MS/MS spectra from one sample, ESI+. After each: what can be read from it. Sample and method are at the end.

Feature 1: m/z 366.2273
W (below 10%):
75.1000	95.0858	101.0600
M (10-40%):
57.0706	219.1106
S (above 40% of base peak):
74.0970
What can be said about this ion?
Best ion formula, uncertain: C20H32NO5+. Confidence 0.78. It comes off at 7.5 min.
Annotated peaks: m/z 101.0600 C5H9O2+; m/z 95.0858 C7H11+; m/z 74.0970 C4H12N+; m/z 57.0706 C4H9+

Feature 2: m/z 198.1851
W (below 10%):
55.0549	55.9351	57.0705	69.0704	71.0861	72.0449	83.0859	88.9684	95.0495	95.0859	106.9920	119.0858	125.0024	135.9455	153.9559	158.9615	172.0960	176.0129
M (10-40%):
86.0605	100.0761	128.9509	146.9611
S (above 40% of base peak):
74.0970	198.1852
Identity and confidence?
Ion C12H24NO+, likely [M+H]+ of C12H23NO; structure open. Confidence 0.73. It comes off at 7.6 min.
Annotated peaks: m/z 198.1852 precursor; m/z 100.0761 C5H10NO+; m/z 95.0859 C7H11+; m/z 95.0495 C6H7O+; m/z 86.0605 C4H8NO+; m/z 83.0859 C6H11+; m/z 74.0970 C4H12N+; m/z 72.0449 C3H6NO+; m/z 71.0861 C5H11+; m/z 69.0704 C5H9+; m/z 57.0705 C4H9+; m/z 55.0549 C4H7+

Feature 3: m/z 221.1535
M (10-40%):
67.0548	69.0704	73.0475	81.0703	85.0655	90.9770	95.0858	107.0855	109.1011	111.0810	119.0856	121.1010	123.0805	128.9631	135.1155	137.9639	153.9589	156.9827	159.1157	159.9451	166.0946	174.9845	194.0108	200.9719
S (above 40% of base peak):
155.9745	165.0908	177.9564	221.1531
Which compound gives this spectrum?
[M+H]+ of C14H20O2; best candidate, uncertain: 2,2,5,7,8-Pentamethyl-6-chromanol, Cc1c(C)c2c(c(C)c1O)CCC(C)(C)O2. It comes off at 7.5 min.

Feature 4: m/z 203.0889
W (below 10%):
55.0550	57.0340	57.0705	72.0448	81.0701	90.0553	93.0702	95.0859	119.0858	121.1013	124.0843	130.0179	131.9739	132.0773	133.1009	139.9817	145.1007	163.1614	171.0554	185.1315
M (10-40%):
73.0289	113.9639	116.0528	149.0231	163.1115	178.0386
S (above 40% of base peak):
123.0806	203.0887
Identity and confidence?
Fragments with one fitting formula: 119.0858 C9H11+, 93.0702 C7H9+, 72.0448 C3H6NO+. It comes off at 7.5 min.

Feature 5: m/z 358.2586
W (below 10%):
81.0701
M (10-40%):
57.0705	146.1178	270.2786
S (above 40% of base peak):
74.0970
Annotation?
Best ion formula, uncertain: C19H36NO5+. Confidence 0.90. It comes off at 7.8 min.
Annotated peaks: m/z 146.1178 C7H16NO2+; m/z 81.0701 C6H9+; m/z 74.0970 C4H12N+; m/z 57.0705 C4H9+

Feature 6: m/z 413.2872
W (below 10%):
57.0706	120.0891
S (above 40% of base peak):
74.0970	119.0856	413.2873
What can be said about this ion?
Fragments with one fitting formula: 119.0856 C9H11+, 74.0970 C4H12N+. It comes off at 7.8 min.

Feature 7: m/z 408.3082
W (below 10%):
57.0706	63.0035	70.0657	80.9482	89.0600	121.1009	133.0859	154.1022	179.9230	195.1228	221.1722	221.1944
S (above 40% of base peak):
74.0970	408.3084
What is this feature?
Fragments with one fitting formula: 133.0859 C6H13O3+, 89.0600 C4H9O2+, 74.0970 C4H12N+, 70.0657 C4H8N+. It comes off at 7.6 min.

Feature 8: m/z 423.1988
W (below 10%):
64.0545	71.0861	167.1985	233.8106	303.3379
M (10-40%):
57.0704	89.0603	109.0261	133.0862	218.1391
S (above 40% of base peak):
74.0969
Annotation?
Fragments with one fitting formula: 133.0862 C6H13O3+, 89.0603 C4H9O2+, 74.0969 C4H12N+, 71.0861 C5H11+, 57.0704 C4H9+. It comes off at 7.7 min.

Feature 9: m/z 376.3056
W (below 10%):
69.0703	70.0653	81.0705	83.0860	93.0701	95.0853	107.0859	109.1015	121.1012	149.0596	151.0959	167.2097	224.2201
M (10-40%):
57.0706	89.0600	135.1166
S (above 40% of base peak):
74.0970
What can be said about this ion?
Best ion formula, uncertain: C20H42NO5+. Confidence 0.83. It comes off at 7.7 min.
Annotated peaks: m/z 149.0596 C9H9O2+; m/z 135.1166 C10H15+; m/z 121.1012 C9H13+; m/z 109.1015 C8H13+; m/z 107.0859 C8H11+; m/z 95.0853 C7H11+; m/z 93.0701 C7H9+; m/z 83.0860 C6H11+; m/z 81.0705 C6H9+; m/z 69.0703 C5H9+; m/z 57.0706 C4H9+

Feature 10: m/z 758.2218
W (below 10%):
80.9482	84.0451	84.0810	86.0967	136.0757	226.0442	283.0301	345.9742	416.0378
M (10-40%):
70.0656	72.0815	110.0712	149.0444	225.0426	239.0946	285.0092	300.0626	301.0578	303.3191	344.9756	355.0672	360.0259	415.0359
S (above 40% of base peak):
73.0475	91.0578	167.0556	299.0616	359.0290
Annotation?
Likely siloxane background ion. Confidence 0.95. It comes off at 7.9 min.

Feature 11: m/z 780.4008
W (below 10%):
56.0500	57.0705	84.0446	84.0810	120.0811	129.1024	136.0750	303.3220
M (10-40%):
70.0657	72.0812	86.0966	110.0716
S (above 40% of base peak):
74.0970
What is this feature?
Fragments with one fitting formula: 120.0811 C8H10N+, 110.0716 C5H8N3+, 86.0966 C5H12N+, 84.0810 C5H10N+, 84.0446 C4H6NO+, 74.0970 C4H12N+, 72.0812 C4H10N+, 70.0657 C4H8N+, 57.0705 C4H9+. It comes off at 7.5 min.

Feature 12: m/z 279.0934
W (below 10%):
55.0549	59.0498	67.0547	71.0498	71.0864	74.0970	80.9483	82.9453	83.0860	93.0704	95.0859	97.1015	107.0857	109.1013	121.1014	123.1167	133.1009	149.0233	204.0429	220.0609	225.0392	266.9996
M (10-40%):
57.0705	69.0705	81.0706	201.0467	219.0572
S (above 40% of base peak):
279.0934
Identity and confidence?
Composition C18H16OP+; not identified further. A better scan would help confirm this. It comes off at 8.2 min.

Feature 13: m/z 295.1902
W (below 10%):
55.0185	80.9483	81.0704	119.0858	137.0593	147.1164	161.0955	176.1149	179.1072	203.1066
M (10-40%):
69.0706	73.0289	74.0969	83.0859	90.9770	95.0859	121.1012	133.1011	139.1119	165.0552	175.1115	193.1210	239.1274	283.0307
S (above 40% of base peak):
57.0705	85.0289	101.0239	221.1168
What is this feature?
Ion C17H27O4+, likely [M+H]+ of C17H26O4; structure open. Confidence 0.86. It comes off at 7.7 min.
Annotated peaks: m/z 221.1168 C13H17O3+; m/z 179.1072 C11H15O2+; m/z 175.1115 C12H15O+; m/z 165.0552 C9H9O3+; m/z 147.1164 C11H15+; m/z 139.1119 C9H15O+; m/z 137.0593 C8H9O2+; m/z 133.1011 C10H13+; m/z 121.1012 C9H13+; m/z 119.0858 C9H11+; m/z 101.0239 C4H5O3+; m/z 95.0859 C7H11+; m/z 85.0289 C4H5O2+; m/z 83.0859 C6H11+; m/z 81.0704 C6H9+; m/z 73.0289 C3H5O2+; m/z 69.0706 C5H9+; m/z 57.0705 C4H9+; m/z 55.0185 C3H3O+

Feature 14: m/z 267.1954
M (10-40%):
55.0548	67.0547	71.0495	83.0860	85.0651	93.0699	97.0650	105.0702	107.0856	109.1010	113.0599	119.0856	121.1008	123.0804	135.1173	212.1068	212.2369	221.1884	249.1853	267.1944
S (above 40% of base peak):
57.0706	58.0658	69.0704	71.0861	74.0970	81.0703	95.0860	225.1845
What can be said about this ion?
Composition C16H27O3+; not identified further. Confidence 0.99. It comes off at 7.4 min.
Annotated peaks: m/z 267.1944 precursor; m/z 249.1853 C16H25O2+; m/z 135.1173 C10H15+; m/z 123.0804 C8H11O+; m/z 121.1008 C9H13+; m/z 119.0856 C9H11+; m/z 113.0599 C6H9O2+; m/z 109.1010 C8H13+; m/z 107.0856 C8H11+; m/z 105.0702 C8H9+; m/z 97.0650 C6H9O+; m/z 95.0860 C7H11+; m/z 93.0699 C7H9+; m/z 85.0651 C5H9O+; m/z 83.0860 C6H11+; m/z 81.0703 C6H9+; m/z 71.0861 C5H11+; m/z 71.0495 C4H7O+; m/z 69.0704 C5H9+; m/z 67.0547 C5H7+; m/z 57.0706 C4H9+; m/z 55.0548 C4H7+

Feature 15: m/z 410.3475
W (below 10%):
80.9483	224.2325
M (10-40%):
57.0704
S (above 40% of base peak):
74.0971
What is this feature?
Fragments with one fitting formula: 74.0971 C4H12N+, 57.0704 C4H9+. It comes off at 7.7 min.

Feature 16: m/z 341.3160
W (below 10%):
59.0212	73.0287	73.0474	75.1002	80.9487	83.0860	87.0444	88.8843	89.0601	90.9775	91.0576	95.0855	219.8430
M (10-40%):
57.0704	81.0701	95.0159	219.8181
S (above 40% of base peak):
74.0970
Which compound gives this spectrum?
Best ion formula, uncertain: C20H41N2O2+. Confidence 0.79. It comes off at 8.0 min.
Annotated peaks: m/z 95.0855 C7H11+; m/z 87.0444 C4H7O2+; m/z 83.0860 C6H11+; m/z 81.0701 C6H9+; m/z 74.0970 C4H12N+; m/z 73.0287 C3H5O2+; m/z 57.0704 C4H9+

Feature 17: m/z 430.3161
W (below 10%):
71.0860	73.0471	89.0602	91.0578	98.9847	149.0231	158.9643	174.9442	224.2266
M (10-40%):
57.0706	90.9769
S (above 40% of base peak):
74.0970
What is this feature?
Best ion formula, uncertain: C23H44NO6+. Another ion of the same compound would help confirm this. Confidence 0.78. It comes off at 8.0 min.
Annotated peaks: m/z 149.0231 C8H5O3+; m/z 74.0970 C4H12N+; m/z 71.0860 C5H11+; m/z 57.0706 C4H9+

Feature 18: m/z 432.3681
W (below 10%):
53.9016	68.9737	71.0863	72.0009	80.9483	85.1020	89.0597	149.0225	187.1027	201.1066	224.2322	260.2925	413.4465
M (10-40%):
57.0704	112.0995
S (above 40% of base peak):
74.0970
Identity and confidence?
Best ion formula, uncertain: C24H50NO5+. Another ion of the same compound would help confirm this. Confidence 0.82. It comes off at 7.6 min.
Annotated peaks: m/z 85.1020 C6H13+; m/z 74.0970 C4H12N+; m/z 71.0863 C5H11+; m/z 57.0704 C4H9+

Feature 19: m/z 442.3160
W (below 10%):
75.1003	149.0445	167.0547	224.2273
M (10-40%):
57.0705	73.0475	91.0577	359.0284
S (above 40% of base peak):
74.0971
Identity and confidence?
Best ion formula, uncertain: C24H44NO6+. Another ion of the same compound would help confirm this. Confidence 0.76. It comes off at 7.6 min.
Annotated peaks: m/z 167.0547 C5H11O6+; m/z 149.0445 C5H9O5+; m/z 74.0971 C4H12N+; m/z 57.0705 C4H9+

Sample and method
Source given for the study: environmental samples
MS platform: Q Exactive HF
Preparation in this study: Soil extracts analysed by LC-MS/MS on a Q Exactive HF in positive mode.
Material: forest soil
Method: positive mode LC-MS/MS, Q Exactive HF
Setting: forest
Study: Tuebingen Forest Soil Meta-Metabolome
